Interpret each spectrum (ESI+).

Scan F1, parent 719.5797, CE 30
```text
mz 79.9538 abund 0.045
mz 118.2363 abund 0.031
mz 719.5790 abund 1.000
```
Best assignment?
The ion is C42H80NaO7+. This ion alone may not settle the call. RT = 18.3 min

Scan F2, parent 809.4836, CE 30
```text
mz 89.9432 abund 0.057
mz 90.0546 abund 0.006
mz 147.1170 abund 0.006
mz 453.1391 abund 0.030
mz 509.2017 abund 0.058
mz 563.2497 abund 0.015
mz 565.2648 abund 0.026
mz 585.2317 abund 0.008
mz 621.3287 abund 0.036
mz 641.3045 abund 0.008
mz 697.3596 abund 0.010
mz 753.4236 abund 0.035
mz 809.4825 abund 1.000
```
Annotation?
By mass alone: 147.1170 C11H15+, 90.0546 C3H8NO2+. No formula scored well. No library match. RT = 18.3 min

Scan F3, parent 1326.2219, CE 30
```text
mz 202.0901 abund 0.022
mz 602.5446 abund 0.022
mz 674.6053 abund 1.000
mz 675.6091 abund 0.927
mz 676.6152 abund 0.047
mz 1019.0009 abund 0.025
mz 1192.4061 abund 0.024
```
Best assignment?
The ion is C82H162N2NaO8+. This ion alone may not settle the call. Much of the strong signal is not assigned to this ion. RT = 18.3 min

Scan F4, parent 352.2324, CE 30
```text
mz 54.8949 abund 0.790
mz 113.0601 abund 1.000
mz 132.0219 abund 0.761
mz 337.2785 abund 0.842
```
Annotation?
Tentative composition C16H34NO7+. This ion alone may not settle the call. RT = 18.3 min

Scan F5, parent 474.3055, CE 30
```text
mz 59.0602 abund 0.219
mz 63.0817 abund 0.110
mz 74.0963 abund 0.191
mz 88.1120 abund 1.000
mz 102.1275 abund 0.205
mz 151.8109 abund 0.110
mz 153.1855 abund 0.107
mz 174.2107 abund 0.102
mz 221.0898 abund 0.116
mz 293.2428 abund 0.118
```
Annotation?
By mass alone: 102.1275 C6H16N+, 88.1120 C5H14N+, 74.0963 C4H12N+, 59.0602 C2H7N2+. No formula scored well. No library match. The spectrum may be mixed. RT = 18.3 min

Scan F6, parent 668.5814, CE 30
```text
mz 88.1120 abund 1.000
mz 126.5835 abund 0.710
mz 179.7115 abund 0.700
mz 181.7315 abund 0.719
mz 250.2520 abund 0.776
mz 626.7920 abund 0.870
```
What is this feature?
The ion is C40H78NO6+. A better scan would help confirm this. Much of the strong signal is not assigned to this ion. RT = 18.3 min

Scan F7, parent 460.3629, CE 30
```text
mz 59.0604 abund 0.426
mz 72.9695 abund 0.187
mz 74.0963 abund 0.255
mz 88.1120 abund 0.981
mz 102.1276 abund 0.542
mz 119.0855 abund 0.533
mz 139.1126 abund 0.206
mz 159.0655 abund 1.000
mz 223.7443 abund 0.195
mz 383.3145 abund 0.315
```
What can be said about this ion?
Tentative composition C25H50NO6+. The spectrum may be mixed. RT = 18.3 min.
Peak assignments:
  383.3145 C23H43O4+ loss of C2H7NO2
  159.0655 C7H11O4+
  119.0855 C9H11+

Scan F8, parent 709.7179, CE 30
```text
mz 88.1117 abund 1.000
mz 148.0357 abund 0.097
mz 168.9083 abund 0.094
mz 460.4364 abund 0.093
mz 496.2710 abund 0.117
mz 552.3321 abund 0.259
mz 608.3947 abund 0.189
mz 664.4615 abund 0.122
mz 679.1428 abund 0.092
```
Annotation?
By mass alone: 88.1117 C5H14N+. Candidate ion formulas, none certain: C45H93N2O3+ (26% of fragment height). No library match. RT = 18.3 min

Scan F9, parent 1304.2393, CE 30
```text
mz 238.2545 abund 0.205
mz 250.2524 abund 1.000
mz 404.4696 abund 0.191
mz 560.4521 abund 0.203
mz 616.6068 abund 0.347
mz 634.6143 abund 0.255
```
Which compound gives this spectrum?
The ion is C82H163N2O8+. RT = 18.3 min

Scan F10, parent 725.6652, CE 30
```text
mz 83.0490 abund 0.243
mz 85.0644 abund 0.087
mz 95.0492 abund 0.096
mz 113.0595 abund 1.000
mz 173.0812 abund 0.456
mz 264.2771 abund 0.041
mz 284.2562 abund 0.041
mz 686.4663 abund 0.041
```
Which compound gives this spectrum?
By mass alone: 113.0595 C6H9O2+, 95.0492 C6H7O+, 85.0644 C5H9O+, 83.0490 C5H7O+. No formula scored well. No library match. RT = 18.3 min

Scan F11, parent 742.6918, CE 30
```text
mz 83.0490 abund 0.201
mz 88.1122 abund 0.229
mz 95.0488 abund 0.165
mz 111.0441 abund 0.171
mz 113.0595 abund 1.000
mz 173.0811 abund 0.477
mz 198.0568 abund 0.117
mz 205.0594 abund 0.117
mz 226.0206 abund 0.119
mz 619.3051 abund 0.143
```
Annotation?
By mass alone: 113.0595 C6H9O2+, 111.0441 C6H7O2+, 95.0488 C6H7O+, 88.1122 C5H14N+, 83.0490 C5H7O+. No formula scored well. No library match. RT = 18.3 min

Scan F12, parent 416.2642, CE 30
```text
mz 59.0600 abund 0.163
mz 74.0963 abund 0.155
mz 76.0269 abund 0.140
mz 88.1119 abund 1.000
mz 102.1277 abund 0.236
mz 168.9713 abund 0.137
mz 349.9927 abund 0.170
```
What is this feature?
By mass alone: 102.1277 C6H16N+, 88.1119 C5H14N+, 74.0963 C4H12N+, 59.0600 C2H7N2+. No formula scored well. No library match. The spectrum may be mixed. RT = 18.3 min

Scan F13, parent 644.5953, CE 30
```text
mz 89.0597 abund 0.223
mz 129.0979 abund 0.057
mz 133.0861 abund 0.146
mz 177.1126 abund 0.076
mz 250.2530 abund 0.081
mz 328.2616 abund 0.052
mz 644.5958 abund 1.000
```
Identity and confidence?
Tentatively the lipid Cer 40:1;O2 (C40H79NO3, [M+Na]+). RT = 18.3 min.
Peak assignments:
  644.5958 C40H79NNaO3+ (precursor)
  250.2530 C17H32N+

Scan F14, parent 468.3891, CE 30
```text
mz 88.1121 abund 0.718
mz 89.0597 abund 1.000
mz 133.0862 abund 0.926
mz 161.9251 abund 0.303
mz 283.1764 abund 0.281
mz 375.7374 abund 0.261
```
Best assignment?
Tentative composition C24H54NO7+. Class: Organooxygen compounds. RT = 18.3 min

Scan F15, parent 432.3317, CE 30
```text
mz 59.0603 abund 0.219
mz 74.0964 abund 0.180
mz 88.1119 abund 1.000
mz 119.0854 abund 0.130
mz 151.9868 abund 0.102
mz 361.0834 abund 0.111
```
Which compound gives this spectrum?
By mass alone: 119.0854 C9H11+, 88.1119 C5H14N+, 74.0964 C4H12N+, 59.0603 C2H7N2+. Candidate ion formulas, none certain: C23H46NO6+ (61% of fragment height). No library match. The spectrum may be mixed. RT = 18.3 min

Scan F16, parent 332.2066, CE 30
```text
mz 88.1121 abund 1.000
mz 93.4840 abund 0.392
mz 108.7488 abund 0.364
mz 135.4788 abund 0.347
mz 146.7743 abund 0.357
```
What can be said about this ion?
The ion is C16H30NO6+. This ion alone may not settle the call. Much of the strong signal is not assigned to this ion. RT = 18.3 min

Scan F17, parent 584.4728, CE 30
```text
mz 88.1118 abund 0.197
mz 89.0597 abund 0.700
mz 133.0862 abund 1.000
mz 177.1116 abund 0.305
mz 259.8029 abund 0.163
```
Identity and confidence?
Ion C30H66NO9+, likely [M+NH4]+ of C30H62O9; structure open. RT = 18.3 min.
Possible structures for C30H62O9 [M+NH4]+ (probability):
  CCCCCCCCCCCCCCOCCOCCOCCOCCOCCOCCOCCOCCO 0.34
  CCCCCCCCOCCOCCOCCOCCOCCOCCOCCOCCOCCCCCC 0.05
  none of these 0.61
Peak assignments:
  177.1116 C8H17O4+
  133.0862 C6H13O3+
  89.0597 C4H9O2+

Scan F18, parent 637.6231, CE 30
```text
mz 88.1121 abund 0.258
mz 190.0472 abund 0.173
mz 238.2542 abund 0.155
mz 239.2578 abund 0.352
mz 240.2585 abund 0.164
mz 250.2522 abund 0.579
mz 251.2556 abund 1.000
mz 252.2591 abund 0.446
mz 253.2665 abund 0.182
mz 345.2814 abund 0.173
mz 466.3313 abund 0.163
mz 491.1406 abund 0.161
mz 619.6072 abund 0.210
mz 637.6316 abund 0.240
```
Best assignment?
Tentative composition C40H81N2O3+. Much of the strong signal is not assigned to this ion. RT = 18.3 min

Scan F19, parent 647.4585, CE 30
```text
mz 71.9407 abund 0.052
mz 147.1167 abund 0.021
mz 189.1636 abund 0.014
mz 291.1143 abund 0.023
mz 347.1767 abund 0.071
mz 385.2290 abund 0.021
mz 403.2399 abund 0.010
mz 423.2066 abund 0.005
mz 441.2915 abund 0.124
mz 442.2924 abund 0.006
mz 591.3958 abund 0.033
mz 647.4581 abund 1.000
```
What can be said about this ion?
[M+H]+ of C42H63O3P; best candidate, uncertain: Irgafos 168, CC(C)(C)c1ccc(OP(Oc2ccc(C(C)(C)C)cc2C(C)(C)C)Oc2ccc(C(C)(C)C)cc2C(C)(C)C)c(C(C)(C)C)c1. RT = 18.3 min.
Possible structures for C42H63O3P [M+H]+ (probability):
  Irgafos 168, CC(C)(C)c1ccc(OP(Oc2ccc(C(C)(C)C)cc2C(C)(C)C)Oc2ccc(C(C)(C)C)cc2C(C)(C)C)c(C(C)(C)C)c1 0.60
  tris(3,5-ditert-butylphenyl) phosphite, CC(C)(C)c1cc(OP(Oc2cc(C(C)(C)C)cc(C(C)(C)C)c2)Oc2cc(C(C)(C)C)cc(C(C)(C)C)c2)cc(C(C)(C)C)c1 0.04
  none of these 0.36
Peak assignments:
  647.4581 C42H64O3P+ (precursor)
  591.3958 C38H56O3P+ loss of C4H8
  423.2066 C26H32O3P+
  403.2399 C24H36O3P+
  347.1767 C20H28O3P+
  291.1143 C16H20O3P+
  189.1636 C14H21+
  147.1167 C11H15+

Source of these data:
Source: Caenorhabditis elegans
MS platform: Thermo Orbitrap ID-X Tribrid
Run details: method: positive mode lipidomics, C18; time: day 1 adult; medium: NGM plates with OP50, 51 mM NaCl; genotype: osm-8(dr170) mutant; material: whole worms (day 1 adults); chromatography: Reversed phase; Thermo Accucore Vanquish C18+ UHPLC (100 x 2.1mm, 1.5um)
Data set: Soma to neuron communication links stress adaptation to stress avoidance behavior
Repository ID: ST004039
